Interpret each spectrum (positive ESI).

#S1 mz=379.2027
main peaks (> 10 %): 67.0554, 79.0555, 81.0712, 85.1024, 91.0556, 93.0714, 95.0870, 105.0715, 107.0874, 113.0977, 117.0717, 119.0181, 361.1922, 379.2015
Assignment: Precursor loses H2O to 361.1922. tR 392 s.

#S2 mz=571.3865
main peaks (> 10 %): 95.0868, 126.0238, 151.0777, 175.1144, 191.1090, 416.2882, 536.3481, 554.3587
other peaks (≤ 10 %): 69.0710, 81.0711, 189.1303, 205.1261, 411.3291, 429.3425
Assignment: Precursor loses NH3 to 554.3587, H2O + NH3 to 536.3481. tR 432 s.

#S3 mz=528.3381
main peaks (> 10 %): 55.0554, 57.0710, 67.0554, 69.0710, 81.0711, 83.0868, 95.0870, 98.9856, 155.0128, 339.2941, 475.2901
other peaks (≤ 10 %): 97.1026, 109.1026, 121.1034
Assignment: Tentative composition C24H50NO11+. This spectrum alone may not be enough to confirm it. tR 461 s.

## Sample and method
Species: Mus musculus
Instrument: Q Exactive
Project: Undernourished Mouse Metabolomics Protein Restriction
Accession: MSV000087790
